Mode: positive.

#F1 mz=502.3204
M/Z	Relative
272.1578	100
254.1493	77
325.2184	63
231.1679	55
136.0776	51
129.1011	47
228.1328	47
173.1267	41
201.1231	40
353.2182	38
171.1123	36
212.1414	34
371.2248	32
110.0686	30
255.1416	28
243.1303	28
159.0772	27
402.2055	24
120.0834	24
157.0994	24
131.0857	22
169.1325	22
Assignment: Ion C23H44N5O7+, likely [M+H]+ of C23H43N5O7; structure open. A better scan would help confirm this. It comes off at 3.8 min.
Peak assignments: 371.2248: C17H31N4O5+; 325.2184: C15H33O7+; 255.1416: C10H23O7+; 254.1493: C12H20N3O3+; 243.1303: C6H19N4O6+; 228.1328: C10H18N3O3+; 212.1414: C15H18N+; 201.1231: C9H17N2O3+; 173.1267: C8H17N2O2+; 171.1123: C8H15N2O2+; 169.1325: C9H17N2O+; 159.0772: C6H11N2O3+; 157.0994: C12H13+; 131.0857: C10H11+; 129.1011: C6H13N2O+

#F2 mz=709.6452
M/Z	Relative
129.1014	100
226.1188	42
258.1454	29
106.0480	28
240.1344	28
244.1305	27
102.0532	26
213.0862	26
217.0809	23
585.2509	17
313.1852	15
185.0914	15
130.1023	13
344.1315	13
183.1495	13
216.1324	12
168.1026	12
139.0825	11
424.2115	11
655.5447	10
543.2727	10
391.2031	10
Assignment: By mass alone: 106.0480 C3H8NO3+, 102.0532 C4H8NO2+. Formula candidates: C43H85N2O5+ 0.25. It comes off at 3.8 min.

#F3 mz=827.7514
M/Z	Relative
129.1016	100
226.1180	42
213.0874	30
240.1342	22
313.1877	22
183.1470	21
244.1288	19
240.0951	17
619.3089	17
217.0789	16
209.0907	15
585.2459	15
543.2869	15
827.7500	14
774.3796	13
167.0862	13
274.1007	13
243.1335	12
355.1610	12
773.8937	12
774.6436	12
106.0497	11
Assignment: By mass alone: 106.0497 C3H8NO3+. It comes off at 3.9 min.

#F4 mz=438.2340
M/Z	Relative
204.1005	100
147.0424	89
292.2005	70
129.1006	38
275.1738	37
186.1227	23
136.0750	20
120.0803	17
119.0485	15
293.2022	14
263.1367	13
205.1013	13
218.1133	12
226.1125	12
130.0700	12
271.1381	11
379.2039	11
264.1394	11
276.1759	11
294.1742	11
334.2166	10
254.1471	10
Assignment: [M+H]+ of C25H31N3O4; best candidate, uncertain: Dicoumaroyl Spermidine, O=C(C=Cc1ccc(O)cc1)NCCCCNCCCNC(=O)C=Cc1ccc(O)cc1. A better scan would help confirm this. It comes off at 3.9 min.
Structure candidates for C25H31N3O4 [M+H]+, most likely first: Dicoumaroyl Spermidine, O=C(C=Cc1ccc(O)cc1)NCCCCNCCCNC(=O)C=Cc1ccc(O)cc1 (61%); none of these (39%)
Peak assignments: 334.2166: C23H28NO+; 292.2005: C16H26N3O2+; 275.1738: C16H23N2O2+; 264.1394: C18H18NO+; 263.1367: C14H19N2O3+; 254.1471: C12H20N3O3+; 218.1133: C8H16N3O4+; 204.1005: C12H14NO2+; 186.1227: C8H16N3O2+; 136.0750: C8H10NO+; 129.1006: C6H13N2O+; 120.0803: C8H10N+; 119.0485: C8H7O+

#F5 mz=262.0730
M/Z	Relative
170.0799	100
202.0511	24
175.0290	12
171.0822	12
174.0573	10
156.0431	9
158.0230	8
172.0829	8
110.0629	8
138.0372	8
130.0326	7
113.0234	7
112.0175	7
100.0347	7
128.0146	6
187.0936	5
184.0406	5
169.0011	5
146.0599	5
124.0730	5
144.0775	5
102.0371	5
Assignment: Losses from the precursor: C2H4O2 to 202.0511. By mass alone: 113.0234 C5H5O3+. Formula candidates: C10H16NO5S+ 0.47. It comes off at 4.1 min.

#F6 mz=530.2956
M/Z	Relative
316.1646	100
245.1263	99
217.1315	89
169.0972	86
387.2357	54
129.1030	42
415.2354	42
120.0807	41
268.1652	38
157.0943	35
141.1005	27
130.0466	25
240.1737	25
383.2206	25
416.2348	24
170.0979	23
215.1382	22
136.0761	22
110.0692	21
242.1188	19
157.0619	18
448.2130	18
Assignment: By mass alone: 136.0761 C8H10NO+, 129.1030 C6H13N2O+, 120.0807 C8H10N+. Often a marker: 136.0761 (tyrosine immonium), 120.0807 (phenylalanine immonium); isomers are possible. It comes off at 4.1 min.

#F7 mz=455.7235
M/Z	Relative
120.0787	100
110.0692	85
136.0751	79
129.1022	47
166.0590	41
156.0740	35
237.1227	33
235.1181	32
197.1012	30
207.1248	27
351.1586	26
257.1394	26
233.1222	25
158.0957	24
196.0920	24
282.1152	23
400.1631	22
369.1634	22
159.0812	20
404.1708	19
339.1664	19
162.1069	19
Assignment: By mass alone: 158.0957 C11H12N+. It comes off at 4.1 min.

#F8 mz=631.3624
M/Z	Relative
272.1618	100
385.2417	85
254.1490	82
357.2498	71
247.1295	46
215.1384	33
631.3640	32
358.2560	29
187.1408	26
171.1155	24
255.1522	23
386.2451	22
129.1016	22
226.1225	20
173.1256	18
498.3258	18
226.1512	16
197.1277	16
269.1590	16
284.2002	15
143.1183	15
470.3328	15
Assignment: Ion C28H51N6O10+, likely [M+H]+ of C28H50N6O10; structure open. It comes off at 4.2 min.
Peak assignments: 631.3640: precursor; 284.2002: C19H26NO+; 254.1490: C12H20N3O3+; 226.1512: C6H20N5O4+; 226.1225: C15H16NO+; 215.1384: C10H19N2O3+; 197.1277: C10H17N2O2+; 171.1155: C13H15+; 143.1183: C7H15N2O+; 129.1016: C6H13N2O+

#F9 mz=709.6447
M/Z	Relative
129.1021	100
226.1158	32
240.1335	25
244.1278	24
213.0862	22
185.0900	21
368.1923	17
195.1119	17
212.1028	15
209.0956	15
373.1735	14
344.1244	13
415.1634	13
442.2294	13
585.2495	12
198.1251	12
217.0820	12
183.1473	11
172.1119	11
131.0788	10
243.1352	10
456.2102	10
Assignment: By mass alone: 172.1119 C12H14N+. It comes off at 4.2 min.

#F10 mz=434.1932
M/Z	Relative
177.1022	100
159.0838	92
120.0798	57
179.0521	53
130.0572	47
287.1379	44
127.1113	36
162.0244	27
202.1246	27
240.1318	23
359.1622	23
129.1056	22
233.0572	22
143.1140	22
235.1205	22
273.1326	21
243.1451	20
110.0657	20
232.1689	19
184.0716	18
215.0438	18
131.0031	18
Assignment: Ion formula probably C17H34NNaO8P+. The call may need more than this one scan. It comes off at 4.3 min.
Peak assignments: 359.1622: C17H28O6P+ (loss of H6NNaO2); 232.1689: C15H22NO+; 127.1113: C8H15O+; 120.0798: C8H10N+

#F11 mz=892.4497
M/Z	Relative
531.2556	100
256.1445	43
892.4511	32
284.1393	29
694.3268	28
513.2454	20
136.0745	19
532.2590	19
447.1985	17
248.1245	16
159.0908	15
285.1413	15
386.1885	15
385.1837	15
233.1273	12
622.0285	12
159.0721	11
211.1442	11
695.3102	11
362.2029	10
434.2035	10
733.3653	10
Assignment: Ion formula probably C44H62N9O11+. It comes off at 4.4 min.
Structure candidates for C44H61N9O11 [M+H]+, most likely first: CC(C)C(N)C(=O)NC(C(=O)NC(Cc1ccc(O)cc1)C(=O)N1CCCC1C(=O)NC(Cc1c[nH]c2ccccc12)C(=O)NC(C(=O)NC(CCC(N)=O)C(=O)O)C(C)O)C(C)C (44%); CC(C)C(N)C(=O)NC(C(=O)NC(Cc1ccc(O)cc1)C(=O)N1CCCC1C(=O)NC(Cc1c[nH]c2ccccc12)C(=O)NC(C(=O)NC(CCC(=O)O)C(N)=O)C(C)O)C(C)C (in silico) (3%); none of these (53%)
Peak assignments: 892.4511: precursor; 233.1273: C13H17N2O2+; 211.1442: C11H19N2O2+; 159.0908: C10H11N2+; 136.0745: C8H10NO+

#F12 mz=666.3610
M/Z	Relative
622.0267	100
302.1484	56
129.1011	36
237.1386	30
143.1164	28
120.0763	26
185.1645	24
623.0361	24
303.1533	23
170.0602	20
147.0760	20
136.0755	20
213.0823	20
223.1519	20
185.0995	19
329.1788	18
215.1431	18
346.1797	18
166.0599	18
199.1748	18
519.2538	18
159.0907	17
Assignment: No confident match or formula. It comes off at 4.7 min.

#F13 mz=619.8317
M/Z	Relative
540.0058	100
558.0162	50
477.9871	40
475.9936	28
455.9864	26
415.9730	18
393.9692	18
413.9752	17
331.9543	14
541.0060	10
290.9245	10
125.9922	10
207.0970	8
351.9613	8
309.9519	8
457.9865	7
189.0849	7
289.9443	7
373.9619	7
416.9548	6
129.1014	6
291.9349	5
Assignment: Reads as inorganic or metal-containing ion. It comes off at 4.8 min.

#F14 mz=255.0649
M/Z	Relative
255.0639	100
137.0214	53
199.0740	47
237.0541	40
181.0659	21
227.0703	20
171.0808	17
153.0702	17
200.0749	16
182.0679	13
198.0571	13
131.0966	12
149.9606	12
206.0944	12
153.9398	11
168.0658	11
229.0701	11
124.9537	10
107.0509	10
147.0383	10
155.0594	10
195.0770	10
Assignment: Tentatively Hispidol, O=C1C(=Cc2ccc(O)cc2)Oc2cc(O)ccc21 or a related isomer (C15H10O4, [M+H]+). It comes off at 4.8 min.

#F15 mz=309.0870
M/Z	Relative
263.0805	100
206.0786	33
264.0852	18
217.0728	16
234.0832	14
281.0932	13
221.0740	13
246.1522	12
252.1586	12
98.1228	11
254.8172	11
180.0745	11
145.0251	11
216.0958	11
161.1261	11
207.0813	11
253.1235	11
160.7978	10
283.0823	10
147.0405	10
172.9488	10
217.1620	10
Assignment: Ion formula probably C17H13N2O4+. Some main peaks are unassigned, so the spectrum may be mixed. It comes off at 4.9 min.

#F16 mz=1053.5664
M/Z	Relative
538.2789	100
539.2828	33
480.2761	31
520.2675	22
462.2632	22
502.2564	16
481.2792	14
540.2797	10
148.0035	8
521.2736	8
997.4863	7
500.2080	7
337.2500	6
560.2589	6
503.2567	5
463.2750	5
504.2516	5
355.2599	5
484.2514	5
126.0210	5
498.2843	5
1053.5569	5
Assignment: Ion formula C52H90N2NaO14S2+; adduct and structure open. Some main peaks are unassigned, so the spectrum may be mixed. It comes off at 5.0 min.

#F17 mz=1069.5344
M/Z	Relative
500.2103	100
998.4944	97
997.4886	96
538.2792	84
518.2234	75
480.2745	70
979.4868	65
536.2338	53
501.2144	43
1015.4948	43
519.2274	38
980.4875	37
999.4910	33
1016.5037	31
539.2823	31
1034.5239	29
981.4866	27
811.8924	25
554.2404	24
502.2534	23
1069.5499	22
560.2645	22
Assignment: Ion formula probably C52H90KN2O14S2+. This ion alone may not settle the call. It comes off at 5.0 min.
Peak assignments: 1069.5499: precursor; 1015.4948: C48H84KN2O14S2+ (loss of C4H6); 999.4910: C49H84KO14S2+ (loss of C3H6N2); 997.4886: C48H82KN2O13S2+ (loss of C4H8O); 980.4875: C49H83KNO12S2+ (loss of C3H7NO2)

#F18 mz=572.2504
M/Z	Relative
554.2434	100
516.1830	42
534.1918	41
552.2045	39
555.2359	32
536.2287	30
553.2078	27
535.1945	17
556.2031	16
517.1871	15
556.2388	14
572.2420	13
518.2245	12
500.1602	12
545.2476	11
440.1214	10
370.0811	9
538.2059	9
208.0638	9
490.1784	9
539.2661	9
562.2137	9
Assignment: Losses from the precursor: 2 H2O to 536.2287, C4H8 to 516.1830. It comes off at 5.1 min.

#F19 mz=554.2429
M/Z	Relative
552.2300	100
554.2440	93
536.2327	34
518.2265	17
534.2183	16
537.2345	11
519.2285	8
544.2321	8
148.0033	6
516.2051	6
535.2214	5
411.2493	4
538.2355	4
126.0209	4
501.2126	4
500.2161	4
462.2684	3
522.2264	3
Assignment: Losses from the precursor: H2O to 536.2327. Formula candidates: C30H34F2N3O5+ 0.15. It comes off at 5.2 min.

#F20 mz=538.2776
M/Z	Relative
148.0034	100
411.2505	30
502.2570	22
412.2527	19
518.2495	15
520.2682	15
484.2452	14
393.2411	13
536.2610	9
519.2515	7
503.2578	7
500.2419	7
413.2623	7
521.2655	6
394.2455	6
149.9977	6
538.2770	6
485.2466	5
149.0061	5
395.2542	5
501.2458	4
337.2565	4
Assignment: [M+Na]+ of C26H45NO7S; probably Taurocholic acid, CC(CCC(=O)NCCS(=O)(=O)O)C1CCC2C3C(O)CC4CC(O)CCC4(C)C3CC(O)C12C or a near isomer. Likely class: Steroids and steroid derivatives. It comes off at 5.3 min.
Structure candidates for C26H45NO7S [M+Na]+, most likely first: taurohyocholic acid, CC(CCC(=O)NCCS(=O)(=O)O)C1CCC2C3C(O)C(O)C4CC(O)CCC4(C)C3CCC12C (16%); Taurocholic acid, CC(CCC(=O)NCCS(=O)(=O)O)C1CCC2C3C(O)CC4CC(O)CCC4(C)C3CC(O)C12C (12%); CC(CCC(=O)NCCS(=O)(=O)O)C1CCC2C3CC(O)C4CC(O)CCC4(C)C3CC(O)C12C (4%); CC(CCC(=O)NCCS(=O)(=O)O)C1CCC2C3C(O)CC4CC(O)CCC4(C)C3C(O)CC12C (3%); none of these (65%)
Peak assignments: 538.2770: precursor; 520.2682: C26H43NNaO6S+ (loss of H2O); 413.2623: C24H38NaO4+; 412.2527: C22H38NO4S+; 149.9977: C5H5NNaOS+

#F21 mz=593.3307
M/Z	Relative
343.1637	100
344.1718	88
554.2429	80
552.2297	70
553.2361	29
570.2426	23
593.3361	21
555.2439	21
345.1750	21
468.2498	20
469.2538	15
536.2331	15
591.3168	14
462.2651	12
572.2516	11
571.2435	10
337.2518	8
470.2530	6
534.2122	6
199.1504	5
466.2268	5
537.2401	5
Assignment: Ion C33H45N4O6+, likely [M+H]+ of C33H44N4O6; structure open. It comes off at 5.3 min.

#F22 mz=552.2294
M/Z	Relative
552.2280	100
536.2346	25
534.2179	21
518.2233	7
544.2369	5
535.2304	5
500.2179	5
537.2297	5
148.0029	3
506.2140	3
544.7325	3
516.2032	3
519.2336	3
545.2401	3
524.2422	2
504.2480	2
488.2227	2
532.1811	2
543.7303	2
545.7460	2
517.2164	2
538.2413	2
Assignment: Losses from the precursor: H2O to 534.2179. Formula candidates: C27H35N3NaO8+ 0.32; C30H32F2N3O5+ 0.25; C27H33F3N3O6+ 0.16. It comes off at 5.3 min.

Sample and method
Organism or sample type: Mus musculus
MS platform: maXis
Preparation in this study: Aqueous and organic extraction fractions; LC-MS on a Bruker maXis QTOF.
Extract: aqueous
Study: Mouse dataset
Tags: Mouse
